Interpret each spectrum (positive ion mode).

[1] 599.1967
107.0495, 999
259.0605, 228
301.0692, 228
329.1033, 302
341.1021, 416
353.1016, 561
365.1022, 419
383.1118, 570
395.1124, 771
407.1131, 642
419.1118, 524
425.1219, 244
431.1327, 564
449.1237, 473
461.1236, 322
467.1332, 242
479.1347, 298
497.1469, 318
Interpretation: Tentatively Phloretin + C-Hex, C-Hex, O=C(CCc1ccc(O)cc1)c1c(O)c(C2OC(CO)C(O)C(O)C2O)c(O)c(C2OC(CO)C(O)C(O)C2O)c1O (C27H34O15, [M+H]+). Elutes at 4.4 min.
Peaks: 497.1469 = C26H25O10+ | 479.1347 = C26H23O9+ | 467.1332 = C25H23O9+ | 449.1237 = C25H21O8+ | 431.1327 = C22H23O9+ | 419.1118 = C24H19O7+ | 341.1021 = C19H17O6+ | 329.1033 = C18H17O6+ | 259.0605 = C14H11O5+ | 107.0495 = C7H7O+
Structure candidates for C27H34O15 [M+H]+, most likely first: Phloretin + C-Hex, C-Hex, O=C(CCc1ccc(O)cc1)c1c(O)c(C2OC(CO)C(O)C(O)C2O)c(O)c(C2OC(CO)C(O)C(O)C2O)c1O 52% | O=C(CCc1cc(C2OC(CO)C(O)C(O)C2O)c(O)c(C2OC(CO)C(O)C(O)C2O)c1)c1c(O)cc(O)cc1O 3% | other 45%

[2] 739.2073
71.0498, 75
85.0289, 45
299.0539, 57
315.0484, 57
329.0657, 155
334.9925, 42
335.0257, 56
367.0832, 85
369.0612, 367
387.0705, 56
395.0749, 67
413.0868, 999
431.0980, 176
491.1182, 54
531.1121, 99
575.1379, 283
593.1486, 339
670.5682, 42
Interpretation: C33H39O19+; most likely C33H38O19 as [M+H]+. No structure assigned. Elutes at 4.2 min.
Peaks: 593.1486 = C27H29O15+ | 575.1379 = C27H27O14+ | 531.1121 = C25H23O13+ | 491.1182 = C23H23O12+ | 431.0980 = C21H19O10+ | 413.0868 = C21H17O9+ | 395.0749 = C21H15O8+ | 387.0705 = C19H15O9+ | 369.0612 = C19H13O8+ | 367.0832 = C20H15O7+ | 335.0257 = C11H11O12+ | 329.0657 = C17H13O7+ | 299.0539 = C16H11O6+ | 85.0289 = C4H5O2+ | 71.0498 = C4H7O+

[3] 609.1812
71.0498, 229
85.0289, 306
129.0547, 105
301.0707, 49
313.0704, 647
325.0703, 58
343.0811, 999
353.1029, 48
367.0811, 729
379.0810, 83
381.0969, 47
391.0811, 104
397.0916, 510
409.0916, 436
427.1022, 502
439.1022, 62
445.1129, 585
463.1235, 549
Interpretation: [M+H]+ of C28H32O15; a weak lead is COc1cc(-c2cc(=O)c3c(O)c(C4OC(CO)C(O)C(O)C4OC4OC(C)C(O)C(O)C4O)c(O)cc3o2)ccc1O or something close to it. Elutes at 4.3 min.
Peaks: 463.1235 = C22H23O11+ | 445.1129 = C22H21O10+ | 427.1022 = C22H19O9+ | 397.0916 = C21H17O8+ | 381.0969 = C21H17O7+ | 367.0811 = C20H15O7+ | 353.1029 = C20H17O6+ | 343.0811 = C18H15O7+ | 325.0703 = C18H13O6+ | 313.0704 = C17H13O6+ | 301.0707 = C16H13O6+ | 129.0547 = C6H9O3+ | 85.0289 = C4H5O2+ | 71.0498 = C4H7O+
Structure candidates for C28H32O15 [M+H]+, most likely first: COc1cc(-c2cc(=O)c3c(O)c(C4OC(CO)C(O)C(O)C4OC4OC(C)C(O)C(O)C4O)c(O)cc3o2)ccc1O 8% | COc1ccc(-c2cc(=O)c3c(O)c(C4OC(CO)C(O)C(O)C4OC4OC(C)C(O)C(O)C4O)c(O)cc3o2)cc1O (in silico) 5% | COc1cc2oc(-c3ccc(O)c(O)c3)cc(=O)c2c(O)c1C1OC(CO)C(O)C(O)C1OC1OC(C)C(O)C(O)C1O 3% | other 84%

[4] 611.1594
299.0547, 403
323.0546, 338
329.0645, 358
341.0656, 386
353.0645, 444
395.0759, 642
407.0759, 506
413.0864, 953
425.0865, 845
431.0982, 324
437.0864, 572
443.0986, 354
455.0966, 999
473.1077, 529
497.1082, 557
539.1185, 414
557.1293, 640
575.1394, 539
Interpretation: The ion is C27H31O16+. Elutes at 4.0 min.
Peaks: 575.1394 = C27H27O14+ (2 H2O lost) | 557.1293 = C27H25O13+ (3 H2O lost) | 539.1185 = C27H23O12+ (H8O4 lost) | 497.1082 = C25H21O11+ | 473.1077 = C23H21O11+ | 443.0986 = C22H19O10+ | 431.0982 = C21H19O10+ | 413.0864 = C21H17O9+ | 353.0645 = C19H13O7+ | 341.0656 = C18H13O7+ | 329.0645 = C17H13O7+ | 323.0546 = C18H11O6+ | 299.0547 = C16H11O6+

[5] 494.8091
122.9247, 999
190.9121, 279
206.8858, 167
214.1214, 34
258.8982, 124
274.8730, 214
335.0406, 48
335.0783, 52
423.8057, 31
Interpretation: Likely inorganic or metal-containing ion. Elutes at 1.8 min.

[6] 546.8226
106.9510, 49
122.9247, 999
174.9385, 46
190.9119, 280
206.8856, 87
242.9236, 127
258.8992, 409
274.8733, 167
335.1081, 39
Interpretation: Likely inorganic or metal-containing ion. Elutes at 1.8 min.

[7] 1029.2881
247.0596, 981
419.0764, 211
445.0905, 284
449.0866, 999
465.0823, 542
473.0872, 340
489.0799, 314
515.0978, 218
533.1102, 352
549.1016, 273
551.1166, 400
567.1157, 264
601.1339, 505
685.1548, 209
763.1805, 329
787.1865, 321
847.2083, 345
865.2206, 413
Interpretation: C48H53O25+; most likely C48H52O25 as [M+H]+. No structure assigned. Elutes at 1.9 min.
Peaks: 865.2206 = C42H41O20+ | 847.2083 = C42H39O19+ | 787.1865 = C40H35O17+ | 763.1805 = C27H39O25+ | 685.1548 = C36H29O14+ | 601.1339 = C32H25O12+ | 567.1157 = C28H23O13+ | 515.0978 = C28H19O10+ | 489.0799 = C26H17O10+ | 473.0872 = C26H17O9+ | 465.0823 = C24H17O10+ | 449.0866 = C24H17O9+ | 445.0905 = C25H17O8+ | 419.0764 = C23H15O8+ | 247.0596 = C13H11O5+

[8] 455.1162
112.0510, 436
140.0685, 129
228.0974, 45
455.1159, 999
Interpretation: [M+Na]+ of C18H24O12; a weak lead is Asperulosidic acid, CC(=O)OCC1=CC(O)C2C(C(=O)O)=COC(OC3OC(CO)C(O)C(O)C3O)C12 or something close to it. A better scan would help confirm this. Elutes at 1.9 min.
Structure candidates for C18H24O12 [M+Na]+, most likely first: Asperulosidic acid, CC(=O)OCC1=CC(O)C2C(C(=O)O)=COC(OC3OC(CO)C(O)C(O)C3O)C12 15% | 6-O-Acetylscandoside, CC(=O)OC1C=C(CO)C2C(OC3OC(CO)C(O)C(O)C3O)OC=C(C(=O)O)C12 9% | CC(=O)OCC1=CC(O)C2C(C(=O)O)=COC(OC3C(CO)OC(O)C(O)C3O)C12 5% | other 71%

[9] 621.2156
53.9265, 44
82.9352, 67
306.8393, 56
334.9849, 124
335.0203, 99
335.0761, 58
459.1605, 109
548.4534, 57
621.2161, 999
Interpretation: Tentative composition C28H38NaO14+. Elutes at 3.7 min.

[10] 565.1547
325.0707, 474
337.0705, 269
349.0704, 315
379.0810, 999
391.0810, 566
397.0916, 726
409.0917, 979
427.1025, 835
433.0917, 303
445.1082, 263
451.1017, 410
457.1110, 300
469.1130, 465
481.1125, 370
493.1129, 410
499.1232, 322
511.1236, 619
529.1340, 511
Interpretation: The ion is C26H29O14+. Elutes at 3.8 min.
Peaks: 529.1340 = C26H25O12+ (2 H2O lost) | 511.1236 = C26H23O11+ (3 H2O lost) | 499.1232 = C25H23O11+ (CH6O3 lost) | 493.1129 = C26H21O10+ (H8O4 lost) | 481.1125 = C25H21O10+ (CH8O4 lost) | 469.1130 = C24H21O10+ (C2H8O4 lost) | 457.1110 = C23H21O10+ | 451.1017 = C24H19O9+ | 433.0917 = C24H17O8+ | 427.1025 = C22H19O9+ | 397.0916 = C21H17O8+ | 337.0705 = C19H13O6+ | 325.0707 = C18H13O6+

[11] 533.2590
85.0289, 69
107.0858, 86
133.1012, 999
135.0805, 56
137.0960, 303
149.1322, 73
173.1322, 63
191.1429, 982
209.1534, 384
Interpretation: [M+H]+ of C25H40O12; a weak lead is CC1=CC(=O)CC(C)(C)C1C=CC(C)OC1OC(CO)C(O)C(O)C1OC1OC(CO)C(O)C(O)C1O or something close to it. Elutes at 4.3 min.
Peaks: 209.1534 = C13H21O2+ | 191.1429 = C13H19O+ | 173.1322 = C13H17+ | 149.1322 = C11H17+ | 137.0960 = C9H13O+ | 135.0805 = C9H11O+ | 133.1012 = C10H13+ | 107.0858 = C8H11+ | 85.0289 = C4H5O2+
Structure candidates for C25H40O12 [M+H]+, most likely first: CC1=CC(=O)CC(C)(C)C1C=CC(C)OC1OC(CO)C(O)C(O)C1OC1OC(CO)C(O)C(O)C1O 12% | CC1=CC(=O)CC(C)(C)C1C=CC(C)OC1OC(COC2OC(CO)C(O)C(O)C2O)C(O)C(O)C1O 11% | other 77%

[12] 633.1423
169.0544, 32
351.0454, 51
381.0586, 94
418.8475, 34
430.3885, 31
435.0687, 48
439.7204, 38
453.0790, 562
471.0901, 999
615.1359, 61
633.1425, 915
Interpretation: [M+Na]+ of C27H30O16; a weak lead is Lutonarin, O=c1cc(-c2ccc(O)c(O)c2)oc2cc(OC3OC(CO)C(O)C(O)C3O)c(C3OC(CO)C(O)C(O)C3O)c(O)c12 or something close to it. Elutes at 3.8 min.
Peaks: 633.1425 = C27H30NaO16+ precursor | 615.1359 = C27H28NaO15+ (H2O lost) | 471.0901 = C21H20NaO11+ | 453.0790 = C21H18NaO10+ | 435.0687 = C21H16NaO9+ | 381.0586 = C18H14NaO8+
Structure candidates for C27H30O16 [M+Na]+, most likely first: Lutonarin, O=c1cc(-c2ccc(O)c(O)c2)oc2cc(OC3OC(CO)C(O)C(O)C3O)c(C3OC(CO)C(O)C(O)C3O)c(O)c12 20% | Meloside L, O=c1cc(-c2ccc(O)c(O)c2)oc2cc(O)c(C3OC(CO)C(O)C(O)C3OC3OC(CO)C(O)C(O)C3O)c(O)c12 6% | 2''-O-Galactopyranosylorientin, O=c1cc(-c2ccc(O)c(O)c2)oc2c(C3OC(CO)C(O)C(O)C3OC3OC(CO)C(O)C(O)C3O)c(O)cc(O)c12 4% | other 70%

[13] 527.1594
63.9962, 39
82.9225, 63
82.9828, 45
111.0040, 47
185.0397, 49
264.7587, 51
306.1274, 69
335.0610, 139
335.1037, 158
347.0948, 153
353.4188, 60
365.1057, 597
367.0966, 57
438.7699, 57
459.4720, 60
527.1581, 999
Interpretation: C18H32NaO16+; most likely C18H32O16 as [M+Na]+. No structure assigned. Elutes at 1.9 min.
Peaks: 527.1581 = C18H32NaO16+ precursor | 365.1057 = C12H22NaO11+ | 347.0948 = C12H20NaO10+

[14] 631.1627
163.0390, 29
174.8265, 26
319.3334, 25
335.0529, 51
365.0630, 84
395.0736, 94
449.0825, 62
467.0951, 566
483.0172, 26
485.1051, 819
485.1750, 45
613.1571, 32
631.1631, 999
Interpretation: [M+Na]+ of C28H32O15; a weak lead is COc1cc(-c2cc(=O)c3c(O)c(C4OC(CO)C(O)C(O)C4OC4OC(C)C(O)C(O)C4O)c(O)cc3o2)ccc1O or something close to it. Elutes at 4.4 min.
Peaks: 631.1631 = C28H32NaO15+ precursor | 485.1051 = C22H22NaO11+ | 467.0951 = C22H20NaO10+ | 449.0825 = C22H18NaO9+ | 395.0736 = C19H16NaO8+ | 365.0630 = C18H14NaO7+ | 335.0529 = C17H12NaO6+
Structure candidates for C28H32O15 [M+Na]+, most likely first: COc1cc(-c2cc(=O)c3c(O)c(C4OC(CO)C(O)C(O)C4OC4OC(C)C(O)C(O)C4O)c(O)cc3o2)ccc1O 10% | other 90%

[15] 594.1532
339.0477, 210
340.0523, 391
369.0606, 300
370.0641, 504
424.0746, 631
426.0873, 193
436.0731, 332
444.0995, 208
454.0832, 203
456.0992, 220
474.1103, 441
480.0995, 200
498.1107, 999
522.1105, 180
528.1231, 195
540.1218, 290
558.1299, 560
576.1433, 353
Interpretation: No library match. Ranked ion formulas (unconfirmed): C30H29NO10P+ (100% of fragment height). Top candidate: [M+H]+ of C30H28NO10P. Assuming C30H29NO10P+: fragments: 576.1433 C30H27NO9P+, 558.1299 C30H25NO8P+, 540.1218 C30H23NO7P+, 528.1231 C29H23NO7P+, 522.1105 C30H21NO6P+, 498.1107 C28H21NO6P+, 480.0995 C28H19NO5P+, 474.1103 C26H21NO6P+, 456.0992 C26H19NO5P+, 444.0995 C25H19NO5P+, 370.0641 C22H13NO3P+, 339.0477 C11H16O10P+. Losses from the precursor: H2O to 576.1433, 3 H2O to 540.1218. Elutes at 3.9 min.

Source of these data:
Species: Schizachyrium scoparium
Mass spectrometer: Orbitrap Fusion
Setting: botanical garden, adult live plants
Material: leaf
Title: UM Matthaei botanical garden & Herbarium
Tags: Plant peptides
